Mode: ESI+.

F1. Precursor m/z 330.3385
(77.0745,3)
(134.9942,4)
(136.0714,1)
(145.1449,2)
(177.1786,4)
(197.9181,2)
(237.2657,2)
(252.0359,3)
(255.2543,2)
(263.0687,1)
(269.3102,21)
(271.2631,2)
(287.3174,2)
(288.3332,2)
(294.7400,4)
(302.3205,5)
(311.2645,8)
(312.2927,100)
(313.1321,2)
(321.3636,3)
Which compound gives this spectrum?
Tentative composition C20H44NO2+. Some main peaks are unassigned, so the spectrum may be mixed. Retention time: 1072 s.

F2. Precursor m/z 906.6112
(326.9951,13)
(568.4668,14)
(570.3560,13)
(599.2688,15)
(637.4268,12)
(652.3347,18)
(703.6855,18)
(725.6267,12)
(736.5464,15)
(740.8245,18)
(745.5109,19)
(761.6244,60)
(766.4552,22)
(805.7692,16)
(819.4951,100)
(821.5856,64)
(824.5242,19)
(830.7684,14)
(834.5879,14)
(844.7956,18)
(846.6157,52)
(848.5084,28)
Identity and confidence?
Tentative composition C47H89NO13P+. A better scan would help confirm this. Retention time: 1077 s.

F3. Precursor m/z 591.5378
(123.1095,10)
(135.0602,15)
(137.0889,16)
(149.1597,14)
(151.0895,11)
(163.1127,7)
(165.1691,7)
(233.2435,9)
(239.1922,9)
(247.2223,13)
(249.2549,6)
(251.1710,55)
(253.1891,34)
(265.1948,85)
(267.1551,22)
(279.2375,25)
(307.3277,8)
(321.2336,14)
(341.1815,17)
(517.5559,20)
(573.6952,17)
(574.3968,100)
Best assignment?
Tentative composition C38H71O4+. A better scan would help confirm this. Some main peaks are unassigned, so the spectrum may be mixed. Retention time: 1082 s.

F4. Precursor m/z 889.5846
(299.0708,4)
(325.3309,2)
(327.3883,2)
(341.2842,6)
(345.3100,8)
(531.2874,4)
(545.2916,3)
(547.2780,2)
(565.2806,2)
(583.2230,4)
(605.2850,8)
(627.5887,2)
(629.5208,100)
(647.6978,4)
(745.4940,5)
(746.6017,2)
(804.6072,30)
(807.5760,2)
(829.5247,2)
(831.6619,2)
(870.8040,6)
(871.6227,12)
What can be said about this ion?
Tentative composition C47H86O13P+. A better scan would help confirm this. Retention time: 1081 s.

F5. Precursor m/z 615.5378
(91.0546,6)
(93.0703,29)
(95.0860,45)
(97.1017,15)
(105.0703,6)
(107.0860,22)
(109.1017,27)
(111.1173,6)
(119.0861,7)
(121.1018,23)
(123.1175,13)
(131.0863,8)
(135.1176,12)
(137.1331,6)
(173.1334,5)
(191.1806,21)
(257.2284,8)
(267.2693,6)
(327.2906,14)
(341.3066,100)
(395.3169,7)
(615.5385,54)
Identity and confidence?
Tentative composition C40H71O4+. Likely class: Glycerolipids. Confidence 0.87. Retention time: 1065 s.
Peaks:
- 615.5385 C40H71O4+ (precursor)
- 395.3169 C24H43O4+
- 341.3066 C21H41O3+
- 327.2906 C20H39O3+
- 267.2693 C18H35O+
- 257.2284 C19H29+
- 191.1806 C14H23+
- 173.1334 C13H17+
- 137.1331 C10H17+
- 135.1176 C10H15+
- 131.0863 C10H11+
- 123.1175 C9H15+
- 121.1018 C9H13+
- 119.0861 C9H11+
- 111.1173 C8H15+
- 109.1017 C8H13+
- 107.0860 C8H11+
- 105.0703 C8H9+
- 97.1017 C7H13+
- 95.0860 C7H11+
- 93.0703 C7H9+
- 91.0546 C7H7+

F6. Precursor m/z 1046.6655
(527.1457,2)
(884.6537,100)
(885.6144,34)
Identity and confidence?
Tentative composition C52H97NNaO18+. Another ion of the same compound would help confirm this. Confidence 0.73. Retention time: 1079 s.
Peaks:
- 884.6537 C49H90NO12+

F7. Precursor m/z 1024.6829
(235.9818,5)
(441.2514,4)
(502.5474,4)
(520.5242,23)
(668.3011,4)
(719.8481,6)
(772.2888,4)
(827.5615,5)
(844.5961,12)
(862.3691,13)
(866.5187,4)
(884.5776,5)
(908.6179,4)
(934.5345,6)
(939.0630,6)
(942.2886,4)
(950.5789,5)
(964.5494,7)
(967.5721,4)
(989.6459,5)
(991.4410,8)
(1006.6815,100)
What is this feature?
Tentative composition C52H98NO18+. Retention time: 1077 s.

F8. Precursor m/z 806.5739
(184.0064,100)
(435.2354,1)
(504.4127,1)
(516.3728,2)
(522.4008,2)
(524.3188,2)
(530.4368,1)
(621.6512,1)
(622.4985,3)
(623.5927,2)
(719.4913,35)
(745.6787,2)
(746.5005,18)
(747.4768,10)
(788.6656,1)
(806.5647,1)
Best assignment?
Tentative composition C46H81NO8P+. A better scan would help confirm this. Retention time: 1071 s.

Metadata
Organism: Homo sapiens
Mass spectrometer: LTQ Orbitrap Velos
Material: cells
Time: 48 h
Treatment: viral protein NSP9 plasmid
Strain: HEK293T
Data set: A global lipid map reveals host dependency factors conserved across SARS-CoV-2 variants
